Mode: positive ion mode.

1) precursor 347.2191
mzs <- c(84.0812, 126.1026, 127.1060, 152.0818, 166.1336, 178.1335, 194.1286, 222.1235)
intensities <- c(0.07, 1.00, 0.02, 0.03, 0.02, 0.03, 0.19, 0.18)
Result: Fragments with one fitting formula: 84.0812 C5H10N+. Formula: undetermined. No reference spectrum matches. tR 2.1 min.

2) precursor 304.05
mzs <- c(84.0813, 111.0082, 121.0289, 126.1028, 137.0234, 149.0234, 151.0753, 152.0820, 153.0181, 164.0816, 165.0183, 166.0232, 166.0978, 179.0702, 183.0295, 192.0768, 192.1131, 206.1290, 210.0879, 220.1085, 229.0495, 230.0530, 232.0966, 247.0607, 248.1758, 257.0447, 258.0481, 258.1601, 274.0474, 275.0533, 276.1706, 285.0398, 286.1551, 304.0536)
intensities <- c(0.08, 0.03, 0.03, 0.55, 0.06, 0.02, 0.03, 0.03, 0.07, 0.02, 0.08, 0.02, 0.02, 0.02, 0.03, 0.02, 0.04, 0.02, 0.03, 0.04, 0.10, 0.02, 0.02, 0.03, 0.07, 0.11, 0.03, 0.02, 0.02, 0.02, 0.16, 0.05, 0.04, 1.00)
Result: Fragments with one fitting formula: 84.0813 C5H10N+. Formula: undetermined. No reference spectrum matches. tR 2.2 min.

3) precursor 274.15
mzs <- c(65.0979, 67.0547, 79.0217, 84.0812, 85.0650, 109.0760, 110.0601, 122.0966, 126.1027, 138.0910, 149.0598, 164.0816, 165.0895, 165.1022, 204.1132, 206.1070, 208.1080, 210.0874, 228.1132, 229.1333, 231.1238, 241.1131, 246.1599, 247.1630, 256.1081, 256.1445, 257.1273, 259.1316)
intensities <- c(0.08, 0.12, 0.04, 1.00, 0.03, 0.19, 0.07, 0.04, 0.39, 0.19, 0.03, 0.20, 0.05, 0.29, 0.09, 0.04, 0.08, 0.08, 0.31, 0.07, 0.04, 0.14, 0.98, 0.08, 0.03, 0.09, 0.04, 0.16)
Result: Fragments with one fitting formula: 109.0760 C6H9N2+, 67.0547 C5H7+. Formula: undetermined. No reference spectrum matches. tR 2.2 min.

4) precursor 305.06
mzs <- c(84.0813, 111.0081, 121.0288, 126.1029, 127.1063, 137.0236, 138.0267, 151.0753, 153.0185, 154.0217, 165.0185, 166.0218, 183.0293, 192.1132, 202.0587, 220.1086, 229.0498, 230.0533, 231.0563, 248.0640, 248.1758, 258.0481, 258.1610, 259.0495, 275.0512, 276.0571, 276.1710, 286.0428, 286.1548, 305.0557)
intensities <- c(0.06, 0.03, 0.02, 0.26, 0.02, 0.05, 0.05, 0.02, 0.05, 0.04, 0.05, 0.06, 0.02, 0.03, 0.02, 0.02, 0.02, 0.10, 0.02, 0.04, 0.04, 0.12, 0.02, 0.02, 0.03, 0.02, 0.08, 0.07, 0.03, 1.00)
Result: Fragments with one fitting formula: 111.0081 C5H3O3+, 84.0813 C5H10N+. Commonly read as 84.0813 (lysine or pipecolate immonium), though other structures fit. Formula: undetermined. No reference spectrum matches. tR 2.2 min.

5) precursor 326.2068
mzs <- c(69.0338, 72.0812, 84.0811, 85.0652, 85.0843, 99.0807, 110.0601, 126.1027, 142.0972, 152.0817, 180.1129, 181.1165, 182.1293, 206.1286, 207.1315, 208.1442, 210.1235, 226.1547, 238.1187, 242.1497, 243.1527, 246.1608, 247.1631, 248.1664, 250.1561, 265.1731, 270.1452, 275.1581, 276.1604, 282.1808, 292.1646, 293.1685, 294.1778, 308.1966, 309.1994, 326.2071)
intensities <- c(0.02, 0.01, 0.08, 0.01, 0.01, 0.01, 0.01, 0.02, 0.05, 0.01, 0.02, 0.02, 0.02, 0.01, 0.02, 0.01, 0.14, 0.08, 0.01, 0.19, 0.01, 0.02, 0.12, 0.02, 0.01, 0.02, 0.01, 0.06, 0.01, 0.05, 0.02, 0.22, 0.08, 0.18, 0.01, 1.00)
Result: Fragments with one fitting formula: 142.0972 C6H12N3O+, 99.0807 C6H11O+, 85.0652 C5H9O+, 84.0811 C5H10N+, 72.0812 C4H10N+, 69.0338 C4H5O+. Commonly read as 84.0811 (lysine or pipecolate immonium), though other structures fit. Formula: undetermined. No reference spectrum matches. tR 2.3 min.

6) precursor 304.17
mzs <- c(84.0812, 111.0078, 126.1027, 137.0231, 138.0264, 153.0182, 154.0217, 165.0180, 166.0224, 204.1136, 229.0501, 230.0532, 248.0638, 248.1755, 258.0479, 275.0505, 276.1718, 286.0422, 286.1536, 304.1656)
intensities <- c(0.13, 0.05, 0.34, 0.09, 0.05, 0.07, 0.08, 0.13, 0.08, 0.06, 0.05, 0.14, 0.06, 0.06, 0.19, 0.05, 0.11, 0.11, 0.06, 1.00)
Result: Fragments with one fitting formula: 84.0812 C5H10N+. Commonly read as 84.0812 (lysine or pipecolate immonium), though other structures fit. Formula: undetermined. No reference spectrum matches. tR 2.2 min.

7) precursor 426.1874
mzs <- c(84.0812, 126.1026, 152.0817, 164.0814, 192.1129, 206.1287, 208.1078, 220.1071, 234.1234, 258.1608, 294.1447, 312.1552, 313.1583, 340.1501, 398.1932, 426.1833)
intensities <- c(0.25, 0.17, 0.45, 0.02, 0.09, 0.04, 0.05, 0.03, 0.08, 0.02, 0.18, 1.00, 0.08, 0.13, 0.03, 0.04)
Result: Fragments with one fitting formula: 152.0817 C7H10N3O+, 84.0812 C5H10N+. Commonly read as 84.0812 (lysine or pipecolate immonium), though other structures fit. Formula: undetermined. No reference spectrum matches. tR 2.2 min.

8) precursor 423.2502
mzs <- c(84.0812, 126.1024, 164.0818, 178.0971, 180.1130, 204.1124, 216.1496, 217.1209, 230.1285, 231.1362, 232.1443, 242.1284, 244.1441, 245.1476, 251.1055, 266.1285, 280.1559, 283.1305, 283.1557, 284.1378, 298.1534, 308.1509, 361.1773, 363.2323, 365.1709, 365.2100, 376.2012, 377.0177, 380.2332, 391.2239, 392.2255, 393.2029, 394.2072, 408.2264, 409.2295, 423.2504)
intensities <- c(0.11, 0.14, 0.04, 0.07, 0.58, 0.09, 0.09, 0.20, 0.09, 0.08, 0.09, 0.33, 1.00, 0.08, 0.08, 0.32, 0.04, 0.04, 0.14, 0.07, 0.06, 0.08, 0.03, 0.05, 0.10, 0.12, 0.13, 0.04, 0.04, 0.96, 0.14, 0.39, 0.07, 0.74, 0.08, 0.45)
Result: Fragments with one fitting formula: 84.0812 C5H10N+. Formula: undetermined. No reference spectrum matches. tR 2.2 min.

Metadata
Organism or sample type: Euphorbiaceae
MS platform: Q-Exactive Plus
Preparation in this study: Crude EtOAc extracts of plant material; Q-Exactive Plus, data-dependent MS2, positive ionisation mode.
Method: Q-Exactive Plus, ddMS2, positive mode
Setting: New Caledonia
Material: plant crude extract
Extract: ethyl acetate
Dataset: New Caledonian Euphorbiaceae part1
Repository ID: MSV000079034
